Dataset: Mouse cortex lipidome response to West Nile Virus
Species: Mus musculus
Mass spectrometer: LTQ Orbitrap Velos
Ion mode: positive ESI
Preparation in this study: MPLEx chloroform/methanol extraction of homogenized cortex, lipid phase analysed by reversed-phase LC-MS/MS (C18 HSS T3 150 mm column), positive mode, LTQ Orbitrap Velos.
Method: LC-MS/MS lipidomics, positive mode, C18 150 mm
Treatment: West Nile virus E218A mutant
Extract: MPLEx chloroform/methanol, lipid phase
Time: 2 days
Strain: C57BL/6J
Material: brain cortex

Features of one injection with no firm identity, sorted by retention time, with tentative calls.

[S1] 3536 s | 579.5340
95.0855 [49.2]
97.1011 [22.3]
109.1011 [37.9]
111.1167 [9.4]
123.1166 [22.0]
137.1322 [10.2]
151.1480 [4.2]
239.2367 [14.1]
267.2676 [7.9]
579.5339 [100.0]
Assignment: Tentative composition C37H71O4+.
Assigned peaks: m/z 95.0855 C7H11+ | m/z 97.1011 C7H13+ | m/z 109.1011 C8H13+ | m/z 111.1167 C8H15+ | m/z 123.1166 C9H15+ | m/z 137.1322 C10H17+ | m/z 151.1480 C11H19+ | m/z 239.2367 C16H31O+ | m/z 267.2676 C18H35O+ | m/z 579.5339 C37H71O4+ precursor

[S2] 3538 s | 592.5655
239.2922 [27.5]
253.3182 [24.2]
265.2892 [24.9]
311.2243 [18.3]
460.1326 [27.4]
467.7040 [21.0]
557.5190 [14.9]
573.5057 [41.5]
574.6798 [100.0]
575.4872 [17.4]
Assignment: Ion formula C38H74NO3+; adduct and structure open. This scan alone may not settle the call.

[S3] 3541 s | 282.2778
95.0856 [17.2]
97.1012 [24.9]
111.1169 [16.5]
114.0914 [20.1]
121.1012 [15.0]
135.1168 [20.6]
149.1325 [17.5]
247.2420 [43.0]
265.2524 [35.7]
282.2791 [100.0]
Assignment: Tentatively the lipid FA 18:1 amide (C18H35NO, [M+H]+).
Assigned peaks: m/z 95.0856 C7H11+ (C11H25NO lost) | m/z 97.1012 C7H13+ (C11H23NO lost) | m/z 111.1169 C8H15+ (C10H21NO lost) | m/z 114.0914 C6H12NO+ (C12H24 lost) | m/z 121.1012 C9H13+ (C9H23NO lost) | m/z 135.1168 C10H15+ (C8H21NO lost) | m/z 149.1325 C11H17+ (C7H19NO lost) | m/z 247.2420 C18H31+ (H2O + NH3 lost) | m/z 265.2524 C18H33O+ (NH3 lost) | m/z 282.2791 C18H36NO+ precursor

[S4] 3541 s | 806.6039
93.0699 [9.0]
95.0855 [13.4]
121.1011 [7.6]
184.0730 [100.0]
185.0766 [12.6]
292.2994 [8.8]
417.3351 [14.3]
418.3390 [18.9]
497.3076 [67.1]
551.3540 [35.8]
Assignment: Tentative composition C47H85NO7P+. This scan alone may not settle the call.

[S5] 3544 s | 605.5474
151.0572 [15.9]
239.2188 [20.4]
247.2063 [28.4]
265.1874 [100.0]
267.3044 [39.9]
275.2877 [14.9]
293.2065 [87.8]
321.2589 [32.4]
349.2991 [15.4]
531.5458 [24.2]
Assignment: Tentative composition C39H73O4+.

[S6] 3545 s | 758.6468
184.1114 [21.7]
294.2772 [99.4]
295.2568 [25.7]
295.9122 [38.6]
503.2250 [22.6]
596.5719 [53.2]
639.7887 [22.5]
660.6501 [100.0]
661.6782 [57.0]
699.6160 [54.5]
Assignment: Ion formula C44H88NO8+; adduct and structure open. This scan alone may not settle the call.

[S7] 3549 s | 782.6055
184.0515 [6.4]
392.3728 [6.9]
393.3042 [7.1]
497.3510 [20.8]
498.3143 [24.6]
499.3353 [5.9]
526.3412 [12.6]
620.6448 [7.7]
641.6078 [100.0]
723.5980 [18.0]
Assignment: Tentative composition C45H85NO7P+. This scan alone may not settle the call.

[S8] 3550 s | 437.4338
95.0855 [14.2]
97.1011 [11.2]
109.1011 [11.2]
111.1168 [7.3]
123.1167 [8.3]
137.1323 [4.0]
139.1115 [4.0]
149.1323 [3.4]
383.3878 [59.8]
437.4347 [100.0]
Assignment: Tentative composition C29H57O2+. Another ion of the same compound would help confirm this.
Assigned peaks: m/z 95.0855 C7H11+ | m/z 97.1011 C7H13+ | m/z 109.1011 C8H13+ | m/z 111.1168 C8H15+ | m/z 123.1167 C9H15+ | m/z 137.1323 C10H17+ | m/z 139.1115 C9H15O+ | m/z 149.1323 C11H17+ | m/z 383.3878 C25H51O2+ (C4H6 lost) | m/z 437.4347 C29H57O2+ precursor

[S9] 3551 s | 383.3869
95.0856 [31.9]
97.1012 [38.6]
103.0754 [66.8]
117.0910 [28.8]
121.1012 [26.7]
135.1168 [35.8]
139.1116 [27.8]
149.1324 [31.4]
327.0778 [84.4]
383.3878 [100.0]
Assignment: Ion C25H51O2+, likely [M+H]+ of C25H50O2; structure open. Likely class: Fatty Acyls.
Assigned peaks: m/z 95.0856 C7H11+ | m/z 97.1012 C7H13+ | m/z 103.0754 C5H11O2+ | m/z 117.0910 C6H13O2+ | m/z 121.1012 C9H13+ | m/z 135.1168 C10H15+ | m/z 139.1116 C9H15O+ | m/z 149.1324 C11H17+ | m/z 383.3878 C25H51O2+ precursor
Possible structures for C25H50O2 [M+H]+ (probability): Methyl tetracosanoate, CCCCCCCCCCCCCCCCCCCCCCCC(=O)OC: 0.38 | other: 0.62

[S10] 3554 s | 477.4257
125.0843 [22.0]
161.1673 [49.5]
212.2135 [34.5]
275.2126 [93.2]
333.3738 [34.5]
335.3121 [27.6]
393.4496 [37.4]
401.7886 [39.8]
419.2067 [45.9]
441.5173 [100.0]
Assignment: Tentative composition C29H58NaO3+. Another ion of the same compound would help confirm this.

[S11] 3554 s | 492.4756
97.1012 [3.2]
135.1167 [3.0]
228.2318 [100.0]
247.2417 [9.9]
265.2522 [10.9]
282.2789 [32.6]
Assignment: Ion C32H62NO2+, likely [M+H]+ of C32H61NO2; structure open. Likely class: Fatty Acyls.
Assigned peaks: m/z 228.2318 C14H30NO+ | m/z 247.2417 C18H31+ | m/z 265.2522 C18H33O+ | m/z 282.2789 C18H36NO+
Possible structures for C32H61NO2 [M+H]+ (probability): CCCCCCCCC=CCCCCCCCC(=O)NC(=O)CCCCCCCCCCCCC (in silico): 0.20 | other: 0.80

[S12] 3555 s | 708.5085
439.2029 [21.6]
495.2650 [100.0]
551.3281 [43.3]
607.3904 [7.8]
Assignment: Formula candidates: C44H71NO4P+ (score 0.12, explains 100%).

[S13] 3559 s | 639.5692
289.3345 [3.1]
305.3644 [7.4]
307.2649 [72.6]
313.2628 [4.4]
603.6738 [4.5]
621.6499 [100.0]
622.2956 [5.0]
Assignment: Tentative composition C43H75O3+. This scan alone may not settle the call. Much of the strong signal is not assigned to this ion.

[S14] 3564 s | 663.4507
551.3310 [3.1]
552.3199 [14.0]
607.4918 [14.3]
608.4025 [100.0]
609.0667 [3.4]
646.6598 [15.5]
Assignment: Ion formula C42H64O4P+; adduct and structure open. This scan alone may not settle the call.

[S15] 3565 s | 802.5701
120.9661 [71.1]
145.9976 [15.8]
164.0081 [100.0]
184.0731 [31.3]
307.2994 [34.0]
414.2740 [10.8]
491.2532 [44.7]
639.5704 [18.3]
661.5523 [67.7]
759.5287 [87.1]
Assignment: Tentative composition C45H82NNaO7P+.
Assigned peaks: m/z 145.9976 C2H6NNaO3P+ | m/z 164.0081 C2H8NNaO4P+ | m/z 307.2994 C21H39O+ | m/z 414.2740 C20H42NNaO4P+ | m/z 491.2532 C25H41NaO6P+ | m/z 661.5523 C43H74NaO3+ (C2H8NO4P lost) | m/z 759.5287 C43H77NaO7P+ (C2H5N lost)

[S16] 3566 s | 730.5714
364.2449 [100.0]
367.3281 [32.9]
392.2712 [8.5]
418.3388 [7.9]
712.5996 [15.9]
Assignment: Tentative composition C41H81NO7P+. This scan alone may not settle the call.

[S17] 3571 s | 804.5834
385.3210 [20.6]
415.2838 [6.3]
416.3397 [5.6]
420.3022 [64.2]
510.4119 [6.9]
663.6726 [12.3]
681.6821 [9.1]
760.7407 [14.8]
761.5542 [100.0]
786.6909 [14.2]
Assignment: Tentative composition C47H83NO7P+. This scan alone may not settle the call.

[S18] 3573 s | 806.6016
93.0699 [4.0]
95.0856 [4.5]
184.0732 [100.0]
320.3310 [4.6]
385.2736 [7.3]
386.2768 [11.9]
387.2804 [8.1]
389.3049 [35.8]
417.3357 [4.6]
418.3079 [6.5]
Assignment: Tentative composition C47H85NO7P+.
Assigned peaks: m/z 95.0856 C7H11+ | m/z 184.0732 C5H15NO4P+ | m/z 320.3310 C22H42N+ | m/z 385.2736 C25H37O3+ | m/z 389.3049 C25H41O3+ | m/z 417.3357 C27H45O3+

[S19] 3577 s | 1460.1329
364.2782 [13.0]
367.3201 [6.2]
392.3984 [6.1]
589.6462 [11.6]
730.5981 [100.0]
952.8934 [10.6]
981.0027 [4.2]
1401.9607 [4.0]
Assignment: Tentative composition C82H161N2O14P2+. Another ion of the same compound would help confirm this. Much of the strong signal is not assigned to this ion.

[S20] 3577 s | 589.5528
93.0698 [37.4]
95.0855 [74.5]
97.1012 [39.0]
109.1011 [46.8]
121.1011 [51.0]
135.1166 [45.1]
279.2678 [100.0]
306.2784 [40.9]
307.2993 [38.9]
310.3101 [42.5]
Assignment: Ion C39H73O3+, likely [M+H]+ of C39H72O3; structure open.
Assigned peaks: m/z 93.0698 C7H9+ | m/z 95.0855 C7H11+ | m/z 97.1012 C7H13+ | m/z 109.1011 C8H13+ | m/z 121.1011 C9H13+ | m/z 135.1166 C10H15+ | m/z 279.2678 C19H35O+ | m/z 307.2993 C21H39O+

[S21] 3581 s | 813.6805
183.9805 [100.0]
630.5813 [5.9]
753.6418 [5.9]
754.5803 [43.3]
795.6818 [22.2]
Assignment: Ion formula C47H94N2O6P+; adduct and structure open. This scan alone may not settle the call.

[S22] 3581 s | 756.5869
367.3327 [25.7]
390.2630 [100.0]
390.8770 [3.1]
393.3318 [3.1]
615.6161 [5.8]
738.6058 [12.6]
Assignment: Tentatively the lipid PE O-38:3 (C43H82NO7P, [M+H]+). This scan alone may not settle the call.
Assigned peaks: m/z 390.2630 C23H36NO4+

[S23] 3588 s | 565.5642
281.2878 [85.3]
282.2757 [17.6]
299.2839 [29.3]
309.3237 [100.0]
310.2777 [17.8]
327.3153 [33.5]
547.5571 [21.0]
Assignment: Tentative composition C36H73N2O2+.

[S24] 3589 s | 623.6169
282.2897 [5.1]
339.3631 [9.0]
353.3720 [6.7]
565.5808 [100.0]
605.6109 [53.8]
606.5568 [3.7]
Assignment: Likely inorganic or metal-containing ion. This scan alone may not settle the call.

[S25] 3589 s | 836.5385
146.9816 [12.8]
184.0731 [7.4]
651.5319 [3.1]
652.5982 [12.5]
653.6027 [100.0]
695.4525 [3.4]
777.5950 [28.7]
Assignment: Ion formula C46H79NO10P+; adduct and structure open. This scan alone may not settle the call. Much of the strong signal is not assigned to this ion.

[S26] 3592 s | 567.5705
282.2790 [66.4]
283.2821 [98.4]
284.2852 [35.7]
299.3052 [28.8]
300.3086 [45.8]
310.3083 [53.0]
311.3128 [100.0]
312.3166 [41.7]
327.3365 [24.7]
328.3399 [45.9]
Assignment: Ion formula C36H73N2O2+; adduct and structure open. The selected precursor is its M+2 isotope peak.

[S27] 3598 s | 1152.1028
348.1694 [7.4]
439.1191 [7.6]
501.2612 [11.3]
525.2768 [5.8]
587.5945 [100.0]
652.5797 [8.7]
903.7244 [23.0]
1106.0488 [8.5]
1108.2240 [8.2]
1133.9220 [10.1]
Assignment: Ion formula C72H144N4NaO4+; adduct and structure open. Another ion of the same compound would help confirm this. Much of the strong signal is not assigned to this ion.

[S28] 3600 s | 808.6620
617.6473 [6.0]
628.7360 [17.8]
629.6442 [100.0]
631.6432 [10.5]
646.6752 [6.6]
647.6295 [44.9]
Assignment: Tentatively the lipid HexCer 42:3;O2 (C48H89NO8, [M+H]+). This scan alone may not settle the call.
Assigned peaks: m/z 647.6295 C43H83O3+ (C5H7NO5 lost)

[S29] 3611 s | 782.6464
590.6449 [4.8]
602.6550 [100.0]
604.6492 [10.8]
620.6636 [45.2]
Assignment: Tentative composition C46H88NO8+. This scan alone may not settle the call.

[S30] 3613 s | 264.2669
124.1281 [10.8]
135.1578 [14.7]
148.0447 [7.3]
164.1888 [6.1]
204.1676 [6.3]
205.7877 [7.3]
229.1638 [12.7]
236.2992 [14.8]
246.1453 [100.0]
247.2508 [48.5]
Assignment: Ion formula C18H34N+; adduct and structure open. Another ion of the same compound would help confirm this. Much of the strong signal is not assigned to this ion.

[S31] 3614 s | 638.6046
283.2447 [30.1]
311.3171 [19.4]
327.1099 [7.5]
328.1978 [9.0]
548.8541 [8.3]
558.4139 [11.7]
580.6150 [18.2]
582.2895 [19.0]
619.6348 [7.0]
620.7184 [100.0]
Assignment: Tentative composition C40H80NO4+. This scan alone may not settle the call.

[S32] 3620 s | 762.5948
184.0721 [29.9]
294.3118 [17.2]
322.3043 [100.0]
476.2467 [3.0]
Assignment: Tentative composition C42H85NO8P+.

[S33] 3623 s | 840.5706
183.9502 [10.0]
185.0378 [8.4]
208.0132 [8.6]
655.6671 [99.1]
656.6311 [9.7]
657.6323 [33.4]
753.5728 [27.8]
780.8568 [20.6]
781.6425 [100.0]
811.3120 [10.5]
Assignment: Tentative composition C46H83NO10P+. This scan alone may not settle the call.

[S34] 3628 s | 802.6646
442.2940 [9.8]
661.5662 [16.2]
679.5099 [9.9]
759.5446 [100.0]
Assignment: Tentative composition C46H93NO7P+. This scan alone may not settle the call. Much of the strong signal is not assigned to this ion.
